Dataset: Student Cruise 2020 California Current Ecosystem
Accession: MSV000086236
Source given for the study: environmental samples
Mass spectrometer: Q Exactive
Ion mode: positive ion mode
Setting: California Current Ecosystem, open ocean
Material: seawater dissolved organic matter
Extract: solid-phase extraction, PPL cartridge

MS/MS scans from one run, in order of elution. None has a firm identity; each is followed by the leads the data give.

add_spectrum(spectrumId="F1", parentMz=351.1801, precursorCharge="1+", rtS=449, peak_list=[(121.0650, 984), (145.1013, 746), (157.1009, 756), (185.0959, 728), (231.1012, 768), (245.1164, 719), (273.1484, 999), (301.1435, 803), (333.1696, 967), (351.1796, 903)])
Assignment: Neutral losses: H2O to 333.1696. Main product ions: 333.1696 C19H25O5+, 273.1484 C17H21O3+, 121.0650 C8H9O+. Likely formula C19H26O6 ([M+H]+, ion C19H27O6+).

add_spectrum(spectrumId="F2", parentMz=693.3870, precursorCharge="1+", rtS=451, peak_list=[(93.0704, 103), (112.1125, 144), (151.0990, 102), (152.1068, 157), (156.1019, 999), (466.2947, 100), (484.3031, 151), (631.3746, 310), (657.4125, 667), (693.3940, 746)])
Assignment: Neutral losses: HCl to 657.4125. Fragments with one fitting formula: 112.1125 C7H14N+, 93.0704 C7H9+.

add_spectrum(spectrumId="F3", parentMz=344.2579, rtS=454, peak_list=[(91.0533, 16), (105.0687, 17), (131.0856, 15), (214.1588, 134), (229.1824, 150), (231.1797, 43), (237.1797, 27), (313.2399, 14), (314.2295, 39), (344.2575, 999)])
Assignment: Likely formula C22H33NO2 ([M+H]+, ion C22H34NO2+). This scan alone may not settle the call.

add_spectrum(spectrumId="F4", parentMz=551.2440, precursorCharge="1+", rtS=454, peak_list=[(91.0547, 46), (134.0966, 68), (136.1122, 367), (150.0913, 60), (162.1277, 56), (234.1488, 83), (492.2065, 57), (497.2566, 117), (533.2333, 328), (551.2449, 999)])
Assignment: Fragments with one fitting formula: 162.1277 C11H16N+, 136.1122 C9H14N+, 134.0966 C9H12N+, 91.0547 C7H7+. Candidate ion formulas, none certain: C29H41Cl2N2O4+ 0.08.

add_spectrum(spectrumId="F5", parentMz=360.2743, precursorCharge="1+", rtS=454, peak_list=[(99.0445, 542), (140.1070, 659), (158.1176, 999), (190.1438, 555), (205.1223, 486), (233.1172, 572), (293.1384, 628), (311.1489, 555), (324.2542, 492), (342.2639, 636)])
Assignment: Neutral losses: H2O to 342.2639, 2 H2O to 324.2542. Assigned ions: 158.1176 C8H16NO2+, 140.1070 C8H14NO+. Likely formula C19H37NO5 ([M+H]+, ion C19H38NO5+).

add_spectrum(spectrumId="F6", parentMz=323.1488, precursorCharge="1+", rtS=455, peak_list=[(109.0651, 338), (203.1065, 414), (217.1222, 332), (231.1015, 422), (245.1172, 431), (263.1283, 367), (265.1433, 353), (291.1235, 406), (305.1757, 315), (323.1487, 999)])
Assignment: Neutral losses: CH4O to 291.1235, C2H4O2 to 263.1283. Fragment formulas: 291.1235 C16H19O5+, 265.1433 C15H21O4+, 263.1283 C15H19O4+, 245.1172 C15H17O3+, 231.1015 C14H15O3+, 203.1065 C13H15O2+. Likely formula C17H22O6 ([M+H]+, ion C17H23O6+).

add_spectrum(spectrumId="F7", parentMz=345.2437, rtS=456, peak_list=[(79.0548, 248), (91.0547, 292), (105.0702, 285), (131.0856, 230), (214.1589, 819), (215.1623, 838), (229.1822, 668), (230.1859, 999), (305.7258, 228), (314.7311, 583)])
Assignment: Fragments with one fitting formula: 131.0856 C10H11+, 105.0702 C8H9+, 91.0547 C7H7+, 79.0548 C6H7+. Commonly read as 91.0547 (benzyl or tropylium), though other structures fit.

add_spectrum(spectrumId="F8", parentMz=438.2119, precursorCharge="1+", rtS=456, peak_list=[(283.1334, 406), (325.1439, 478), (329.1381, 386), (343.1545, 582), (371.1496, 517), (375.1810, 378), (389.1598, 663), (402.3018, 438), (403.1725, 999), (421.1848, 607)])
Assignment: Fragments: 389.1598 C21H25O7+, 343.1545 C20H23O5+. Ion formula C22H32NO8+; adduct and structure open.

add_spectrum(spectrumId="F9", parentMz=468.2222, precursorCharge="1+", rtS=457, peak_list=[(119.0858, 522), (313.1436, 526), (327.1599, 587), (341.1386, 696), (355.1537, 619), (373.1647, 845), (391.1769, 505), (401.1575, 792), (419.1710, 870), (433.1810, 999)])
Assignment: Peaks explained: 419.1710 C22H27O8+, 373.1647 C21H25O6+, 355.1537 C21H23O5+, 341.1386 C20H21O5+, 327.1599 C20H23O4+, 119.0858 C9H11+. Ion formula C23H34NO9+; adduct and structure open.

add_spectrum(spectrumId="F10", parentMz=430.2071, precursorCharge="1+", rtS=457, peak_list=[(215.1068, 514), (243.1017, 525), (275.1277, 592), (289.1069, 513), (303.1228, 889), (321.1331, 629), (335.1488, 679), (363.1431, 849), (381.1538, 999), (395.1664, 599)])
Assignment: Fragments: 335.1488 C18H23O6+, 321.1331 C17H21O6+, 303.1228 C17H19O5+. Likely formula C20H28O9 ([M+NH4]+, ion C20H32NO9+).

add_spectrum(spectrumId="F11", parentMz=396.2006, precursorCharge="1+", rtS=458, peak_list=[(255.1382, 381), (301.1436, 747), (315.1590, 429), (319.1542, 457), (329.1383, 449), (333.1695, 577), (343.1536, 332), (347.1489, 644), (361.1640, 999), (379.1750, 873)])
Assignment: Neutral losses: NH3 to 379.1750, H2O + NH3 to 361.1640. Assigned ions: 379.1750 C20H27O7+, 301.1436 C18H21O4+. Likely formula C20H26O7 ([M+NH4]+, ion C20H30NO7+).

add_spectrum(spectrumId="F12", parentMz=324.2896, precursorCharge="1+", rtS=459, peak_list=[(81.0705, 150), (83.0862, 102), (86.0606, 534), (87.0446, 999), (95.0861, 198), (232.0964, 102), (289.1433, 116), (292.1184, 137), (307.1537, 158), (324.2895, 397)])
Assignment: Fragments: 95.0861 C7H11+, 87.0446 C4H7O2+, 83.0862 C6H11+, 81.0705 C6H9+. Best ion formula, uncertain: C20H38NO2+.

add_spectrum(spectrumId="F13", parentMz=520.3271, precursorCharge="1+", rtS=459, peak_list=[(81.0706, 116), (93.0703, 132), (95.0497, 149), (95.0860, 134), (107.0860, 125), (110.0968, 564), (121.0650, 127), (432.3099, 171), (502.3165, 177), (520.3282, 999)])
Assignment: Ion formula C29H46NO7+; adduct and structure open. This scan alone may not settle the call.

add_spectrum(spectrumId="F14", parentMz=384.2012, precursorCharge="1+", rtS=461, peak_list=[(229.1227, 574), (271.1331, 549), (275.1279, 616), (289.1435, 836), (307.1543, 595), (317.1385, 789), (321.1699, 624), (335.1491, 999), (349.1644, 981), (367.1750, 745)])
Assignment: Neutral losses: NH3 to 367.1750, H2O + NH3 to 349.1644. Candidate ion formulas, none certain: C19H30NO7+ 0.82. The first would be C19H26O7 as [M+NH4]+. Assuming C19H30NO7+: main product ions: 349.1644 C19H25O6+, 335.1491 C18H23O6+.

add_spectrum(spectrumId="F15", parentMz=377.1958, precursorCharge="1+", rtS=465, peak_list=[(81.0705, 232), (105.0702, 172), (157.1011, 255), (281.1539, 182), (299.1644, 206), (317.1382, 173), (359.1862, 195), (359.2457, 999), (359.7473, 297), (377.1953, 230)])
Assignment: Neutral losses: H2O to 359.1862. Main product ions: 359.1862 C21H27O5+, 299.1644 C19H23O3+, 157.1011 C12H13+, 81.0705 C6H9+. Likely formula C21H28O6 ([M+H]+, ion C21H29O6+).
